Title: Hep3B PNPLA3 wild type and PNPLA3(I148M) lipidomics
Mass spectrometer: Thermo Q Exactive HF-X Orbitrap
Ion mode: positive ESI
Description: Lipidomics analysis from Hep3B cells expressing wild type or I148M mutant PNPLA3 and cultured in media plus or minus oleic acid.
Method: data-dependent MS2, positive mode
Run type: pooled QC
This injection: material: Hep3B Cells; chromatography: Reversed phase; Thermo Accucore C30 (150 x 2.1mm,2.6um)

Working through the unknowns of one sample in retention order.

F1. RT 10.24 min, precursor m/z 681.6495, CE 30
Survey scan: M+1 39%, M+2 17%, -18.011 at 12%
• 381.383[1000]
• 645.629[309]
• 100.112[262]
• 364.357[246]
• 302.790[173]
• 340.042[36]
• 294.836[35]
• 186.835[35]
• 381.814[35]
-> Composition C42H85N2O4+; not identified further.

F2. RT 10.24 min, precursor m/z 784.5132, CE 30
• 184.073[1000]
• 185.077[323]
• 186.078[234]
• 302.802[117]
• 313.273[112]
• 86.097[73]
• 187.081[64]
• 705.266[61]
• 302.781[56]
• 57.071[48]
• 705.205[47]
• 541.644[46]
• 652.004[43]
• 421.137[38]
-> Likely the lipid PS 36:4 (C42H74NO10P, [M+H]+). A better scan would help confirm this. The spectrum may be mixed.
Assigned peaks: 57.071: C4H9+ | 86.097: C5H12N+ | 184.073: C5H15NO4P+

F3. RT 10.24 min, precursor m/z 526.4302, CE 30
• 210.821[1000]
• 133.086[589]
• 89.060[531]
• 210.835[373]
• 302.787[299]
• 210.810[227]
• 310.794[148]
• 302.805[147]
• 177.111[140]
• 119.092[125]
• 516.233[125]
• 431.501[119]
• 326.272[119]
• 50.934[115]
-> Ion formula probably C27H60NO8+. The call may need more than this one scan. Much of the strong signal is not assigned to this ion.

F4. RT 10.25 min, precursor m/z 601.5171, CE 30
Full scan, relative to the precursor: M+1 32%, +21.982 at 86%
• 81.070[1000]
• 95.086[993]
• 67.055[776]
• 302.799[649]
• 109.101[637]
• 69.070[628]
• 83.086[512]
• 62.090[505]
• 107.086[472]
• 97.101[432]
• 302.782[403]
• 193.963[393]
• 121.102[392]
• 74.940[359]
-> Ion C39H69O4+, likely [M+H-H2O]+ of C39H70O5; structure open. Likely class: Glycerolipids. A better scan would help confirm this.
Assigned peaks: 67.055: C5H7+ | 69.070: C5H9+ | 81.070: C6H9+ | 83.086: C6H11+ | 95.086: C7H11+ | 97.101: C7H13+ | 107.086: C8H11+ | 109.101: C8H13+ | 121.102: C9H13+

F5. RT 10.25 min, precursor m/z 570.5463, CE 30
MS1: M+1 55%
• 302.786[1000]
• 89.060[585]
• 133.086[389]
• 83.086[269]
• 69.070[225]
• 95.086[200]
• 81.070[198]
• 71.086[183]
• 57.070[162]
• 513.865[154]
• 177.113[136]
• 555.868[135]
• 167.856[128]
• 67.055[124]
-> Unknown.

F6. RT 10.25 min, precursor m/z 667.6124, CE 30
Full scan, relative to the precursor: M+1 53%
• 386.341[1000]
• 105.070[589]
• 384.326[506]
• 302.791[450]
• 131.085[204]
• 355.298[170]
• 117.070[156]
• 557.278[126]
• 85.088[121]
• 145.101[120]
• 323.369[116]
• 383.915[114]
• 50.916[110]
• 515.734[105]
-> Ion formula probably C44H79N2O2+. A better scan would help confirm this.

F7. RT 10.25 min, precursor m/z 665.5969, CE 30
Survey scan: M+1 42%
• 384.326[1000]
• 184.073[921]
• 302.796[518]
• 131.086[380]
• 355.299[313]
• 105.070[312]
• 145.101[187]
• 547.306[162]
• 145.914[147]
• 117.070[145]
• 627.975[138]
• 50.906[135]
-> No annotation.

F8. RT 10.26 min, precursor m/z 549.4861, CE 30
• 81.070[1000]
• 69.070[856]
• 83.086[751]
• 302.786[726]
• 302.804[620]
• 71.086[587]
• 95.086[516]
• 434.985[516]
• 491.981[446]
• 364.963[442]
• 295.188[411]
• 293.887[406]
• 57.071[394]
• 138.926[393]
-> Composition C35H65O4+; not identified further. A better scan would help confirm this. Much of the strong signal is not assigned to this ion.

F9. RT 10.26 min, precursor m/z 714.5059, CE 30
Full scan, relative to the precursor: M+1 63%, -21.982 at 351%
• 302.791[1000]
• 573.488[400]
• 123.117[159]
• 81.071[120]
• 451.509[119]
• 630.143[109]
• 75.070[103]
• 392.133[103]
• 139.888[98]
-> Ion formula probably C37H74NNaO8P+. Another ion of the same compound would help confirm this. Much of the strong signal is not assigned to this ion.

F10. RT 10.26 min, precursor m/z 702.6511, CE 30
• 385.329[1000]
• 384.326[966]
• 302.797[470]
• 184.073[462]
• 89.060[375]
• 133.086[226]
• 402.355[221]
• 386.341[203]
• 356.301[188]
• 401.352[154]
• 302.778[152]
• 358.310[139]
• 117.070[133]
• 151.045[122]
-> Not annotated. The spectrum may be mixed.

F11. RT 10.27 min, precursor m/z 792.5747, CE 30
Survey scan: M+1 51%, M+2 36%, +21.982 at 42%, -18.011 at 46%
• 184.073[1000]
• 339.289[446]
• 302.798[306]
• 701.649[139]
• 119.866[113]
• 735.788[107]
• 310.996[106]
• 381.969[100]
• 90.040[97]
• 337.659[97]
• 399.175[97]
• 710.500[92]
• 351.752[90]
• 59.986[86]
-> Composition C42H83NO10P+; not identified further. A better scan would help confirm this.

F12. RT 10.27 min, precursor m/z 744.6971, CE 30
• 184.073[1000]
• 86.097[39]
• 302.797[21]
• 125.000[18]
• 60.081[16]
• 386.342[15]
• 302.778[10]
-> Candidate ion formulas, none certain: C45H95NO4P+ (score 0.11, explains 80%). The spectrum may be mixed.

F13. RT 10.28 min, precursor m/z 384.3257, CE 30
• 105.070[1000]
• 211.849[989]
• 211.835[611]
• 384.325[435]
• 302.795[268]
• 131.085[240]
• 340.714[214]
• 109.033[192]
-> Composition C26H42NO+; not identified further. A better scan would help confirm this. Much of the strong signal is not assigned to this ion.

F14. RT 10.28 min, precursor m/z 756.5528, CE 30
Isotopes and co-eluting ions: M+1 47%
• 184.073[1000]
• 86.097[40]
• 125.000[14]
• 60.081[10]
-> Ion C42H79NO8P+, likely [M+H]+ of C42H78NO8P; structure open.
Assigned peaks: 86.097: C5H12N+ | 184.073: C5H15NO4P+

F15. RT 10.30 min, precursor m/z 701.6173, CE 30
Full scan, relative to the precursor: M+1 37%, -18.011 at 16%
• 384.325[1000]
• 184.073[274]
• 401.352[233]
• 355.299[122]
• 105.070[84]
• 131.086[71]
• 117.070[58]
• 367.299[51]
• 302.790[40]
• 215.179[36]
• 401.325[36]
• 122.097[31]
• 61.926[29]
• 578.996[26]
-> Ion formula probably C44H81N2O4+.
Assigned peaks: 105.070: C8H9+ | 117.070: C9H9+ | 131.086: C10H11+ | 184.073: C9H12O4+• | 367.299: C26H39O+
Chance of each structure for C44H80N2O4 [M+H]+: CCCCCCC(O)CCCCCCCCCCC(=O)NCc1cccc(CNC(=O)CCCCCCCCCCC(O)CCCCCC)c1: 0.27 | none of these: 0.73
